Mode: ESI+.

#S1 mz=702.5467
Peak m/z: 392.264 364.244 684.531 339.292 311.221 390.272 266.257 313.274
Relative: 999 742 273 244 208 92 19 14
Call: The ion is C39H77NO7P+. This scan alone may not settle the call. RT 1334 s.

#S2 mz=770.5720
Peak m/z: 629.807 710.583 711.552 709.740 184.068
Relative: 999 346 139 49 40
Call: Best ion formula, uncertain: C43H81NO8P+. Some main peaks are unassigned, so the spectrum may be mixed. RT 1313 s.

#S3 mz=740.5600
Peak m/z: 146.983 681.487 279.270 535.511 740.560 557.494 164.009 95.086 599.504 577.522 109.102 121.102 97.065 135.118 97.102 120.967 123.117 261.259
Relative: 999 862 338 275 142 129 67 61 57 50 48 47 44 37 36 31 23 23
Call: Precursor loses C3H9N to 681.487. Peaks explained: 681.487 C37H71NaO7P+, 535.511 C35H67O3+, 279.270 C19H35O+, 146.983 C2H5NaO4P+. Ion C40H80NNaO7P+, likely [M+Na]+ of C40H80NO7P; structure open. Class: Glycerophospholipids. RT 1286 s.

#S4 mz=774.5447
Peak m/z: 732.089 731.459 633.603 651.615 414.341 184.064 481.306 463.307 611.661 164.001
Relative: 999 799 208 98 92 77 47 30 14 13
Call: Best ion formula, uncertain: C43H78NNaO7P+. This scan alone may not settle the call. Some main peaks are unassigned, so the spectrum may be mixed. RT 1325 s.

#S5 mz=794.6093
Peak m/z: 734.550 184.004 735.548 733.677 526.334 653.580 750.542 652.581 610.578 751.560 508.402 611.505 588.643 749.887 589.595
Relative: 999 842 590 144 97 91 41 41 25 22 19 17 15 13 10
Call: Fragments: 734.550 C43H77NO6P+, 652.581 C40H79NO3P+. Best ion formula, uncertain: C46H85NO7P+. Class: Glycerophospholipids. RT 1303 s.

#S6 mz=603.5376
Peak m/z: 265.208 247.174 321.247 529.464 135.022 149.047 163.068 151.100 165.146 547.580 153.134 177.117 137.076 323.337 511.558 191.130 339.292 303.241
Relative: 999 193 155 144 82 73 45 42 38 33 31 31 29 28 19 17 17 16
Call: Best ion formula, uncertain: C39H71O4+. Some main peaks are unassigned, so the spectrum may be mixed. RT 1279 s.

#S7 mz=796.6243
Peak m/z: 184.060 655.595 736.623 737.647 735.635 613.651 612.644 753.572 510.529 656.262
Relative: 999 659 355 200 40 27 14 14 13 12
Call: Best ion formula, uncertain: C46H87NO7P+. This scan alone may not settle the call. RT 1319 s.

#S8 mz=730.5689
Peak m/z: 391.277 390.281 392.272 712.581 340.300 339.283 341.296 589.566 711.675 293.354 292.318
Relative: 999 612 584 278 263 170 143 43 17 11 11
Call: A weak lead: PE O-36:3, C41H78NO7P, [M+H]+. The selected precursor is its M+2 isotope peak. RT 1324 s.

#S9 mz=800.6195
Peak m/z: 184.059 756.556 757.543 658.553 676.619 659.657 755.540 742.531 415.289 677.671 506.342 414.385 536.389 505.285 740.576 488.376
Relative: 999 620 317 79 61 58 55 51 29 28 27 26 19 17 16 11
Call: Best ion formula, uncertain: C45H87NO8P+. This scan alone may not settle the call. RT 1301 s.

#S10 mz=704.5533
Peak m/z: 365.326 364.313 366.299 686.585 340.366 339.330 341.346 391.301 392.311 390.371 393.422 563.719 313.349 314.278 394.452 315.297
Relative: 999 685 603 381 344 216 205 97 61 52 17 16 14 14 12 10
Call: Best ion formula, uncertain: C39H77NO7P+. The selected precursor is its M+2 isotope peak. RT 1316 s.

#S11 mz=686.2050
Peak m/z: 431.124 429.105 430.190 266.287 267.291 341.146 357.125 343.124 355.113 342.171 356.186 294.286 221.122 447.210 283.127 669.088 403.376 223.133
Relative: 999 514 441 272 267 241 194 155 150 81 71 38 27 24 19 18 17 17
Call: Likely siloxane background ion. This scan alone may not settle the call. RT 1321 s.

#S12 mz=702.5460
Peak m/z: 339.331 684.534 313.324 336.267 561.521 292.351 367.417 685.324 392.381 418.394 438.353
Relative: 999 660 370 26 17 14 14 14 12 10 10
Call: The ion is C39H77NO7P+. This scan alone may not settle the call. Some main peaks are unassigned, so the spectrum may be mixed. RT 1312 s.

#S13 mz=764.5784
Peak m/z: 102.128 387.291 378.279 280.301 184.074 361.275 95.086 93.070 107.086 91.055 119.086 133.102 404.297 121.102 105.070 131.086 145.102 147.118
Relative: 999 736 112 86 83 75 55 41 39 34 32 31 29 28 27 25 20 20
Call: Small ions: 102.128 C6H16N+, 95.086 C7H11+. No confident formula. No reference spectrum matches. RT 1281 s.

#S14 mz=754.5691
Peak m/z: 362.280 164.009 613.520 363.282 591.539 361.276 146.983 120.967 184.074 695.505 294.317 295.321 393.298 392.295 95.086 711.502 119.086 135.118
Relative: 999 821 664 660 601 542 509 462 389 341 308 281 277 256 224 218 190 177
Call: Small ions: 135.118 C10H15+, 119.086 C9H11+, 95.086 C7H11+. No confident formula. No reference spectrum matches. RT 1325 s.

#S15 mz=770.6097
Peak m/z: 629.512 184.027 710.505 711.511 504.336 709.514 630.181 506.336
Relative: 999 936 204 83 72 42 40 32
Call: Best ion formula, uncertain: C44H85NO7P+. RT 1295 s.

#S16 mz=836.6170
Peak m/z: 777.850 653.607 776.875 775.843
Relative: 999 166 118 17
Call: Best ion formula, uncertain: C46H88NNaO8P+. This scan alone may not settle the call. Some main peaks are unassigned, so the spectrum may be mixed. RT 1344 s.

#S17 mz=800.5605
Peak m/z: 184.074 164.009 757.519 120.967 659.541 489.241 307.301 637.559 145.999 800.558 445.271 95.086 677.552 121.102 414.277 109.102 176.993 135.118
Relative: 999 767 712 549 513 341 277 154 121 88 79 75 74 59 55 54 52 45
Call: Precursor loses C2H8NO4P to 659.541. Best ion formula, uncertain: C45H80NNaO7P+. Class: Glycerophospholipids. RT 1328 s.

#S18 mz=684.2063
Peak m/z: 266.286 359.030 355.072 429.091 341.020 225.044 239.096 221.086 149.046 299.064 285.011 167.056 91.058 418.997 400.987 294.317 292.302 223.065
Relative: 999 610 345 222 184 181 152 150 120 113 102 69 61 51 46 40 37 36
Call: Likely siloxane background ion. RT 1318 s.

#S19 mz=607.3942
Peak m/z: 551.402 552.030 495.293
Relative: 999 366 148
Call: Best ion formula, uncertain: C38H56O4P+. This scan alone may not settle the call. RT 1286 s.

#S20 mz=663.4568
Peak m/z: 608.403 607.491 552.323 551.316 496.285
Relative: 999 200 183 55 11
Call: Best ion formula, uncertain: C42H64O4P+. RT 1291 s.
Structure candidates for C42H63O4P [M+H]+, most likely first: Tris(2,4-di-tert-butylphenyl)phosphate, CC(C)(C)c1ccc(OP(=O)(Oc2ccc(C(C)(C)C)cc2C(C)(C)C)Oc2ccc(C(C)(C)C)cc2C(C)(C)C)c(C(C)(C)C)c1 0.14; other 0.86

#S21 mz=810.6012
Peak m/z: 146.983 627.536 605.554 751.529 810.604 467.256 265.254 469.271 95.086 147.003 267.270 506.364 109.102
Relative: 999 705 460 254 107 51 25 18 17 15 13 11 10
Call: Precursor loses C3H9N to 751.529. Best ion formula, uncertain: C44H86NNaO8P+. This scan alone may not settle the call. RT 1339 s.

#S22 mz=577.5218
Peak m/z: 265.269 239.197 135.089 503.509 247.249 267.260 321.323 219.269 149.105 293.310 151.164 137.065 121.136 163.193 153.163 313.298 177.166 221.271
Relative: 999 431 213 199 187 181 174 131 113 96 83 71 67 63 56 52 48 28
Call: The ion is C37H69O4+. This scan alone may not settle the call. Some main peaks are unassigned, so the spectrum may be mixed. RT 1270 s.

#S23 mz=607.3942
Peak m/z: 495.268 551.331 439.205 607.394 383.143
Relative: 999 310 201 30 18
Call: Precursor loses C4H8 to 551.331. Ion C38H56O4P+, likely [M+H]+ of C38H55O4P; structure open. Class: Organic phosphoric acids and derivatives. RT 1286 s.
Structure candidates for C38H55O4P [M+H]+, most likely first: CC(C)(C)c1ccc(OP(=O)(Oc2ccc(C(C)(C)C)cc2C(C)(C)C)Oc2ccc(C(C)(C)C)cc2C(C)(C)C)cc1 (in silico) 0.16; (2-tert-butylphenyl) bis(2,4-ditert-butylphenyl) phosphate, CC(C)(C)c1ccc(OP(=O)(Oc2ccccc2C(C)(C)C)Oc2ccc(C(C)(C)C)cc2C(C)(C)C)c(C(C)(C)C)c1 0.04; other 0.80

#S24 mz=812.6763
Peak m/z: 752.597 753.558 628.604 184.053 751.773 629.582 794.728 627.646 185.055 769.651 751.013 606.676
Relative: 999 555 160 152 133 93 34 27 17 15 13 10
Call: A weak lead: SM 42:3;O2, C47H91N2O6P, [M+H]+. The selected precursor is its M+1 isotope peak. RT 1345 s.

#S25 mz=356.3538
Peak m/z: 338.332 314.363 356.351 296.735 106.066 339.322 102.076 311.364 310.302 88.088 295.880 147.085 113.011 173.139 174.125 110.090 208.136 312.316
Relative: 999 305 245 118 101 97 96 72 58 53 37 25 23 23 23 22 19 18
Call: Best ion formula, uncertain: C22H46NO2+. Some main peaks are unassigned, so the spectrum may be mixed. RT 1280 s.

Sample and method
Source: Homo sapiens
Acquired on: LTQ Orbitrap Velos
Study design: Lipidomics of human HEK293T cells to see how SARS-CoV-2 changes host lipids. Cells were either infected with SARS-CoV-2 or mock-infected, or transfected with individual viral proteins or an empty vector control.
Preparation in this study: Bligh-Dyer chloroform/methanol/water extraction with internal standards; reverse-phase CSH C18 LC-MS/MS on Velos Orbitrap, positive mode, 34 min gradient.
This injection: material: cells; strain: HEK293T; time: 48 h; treatment: viral protein NSP2 plasmid
Data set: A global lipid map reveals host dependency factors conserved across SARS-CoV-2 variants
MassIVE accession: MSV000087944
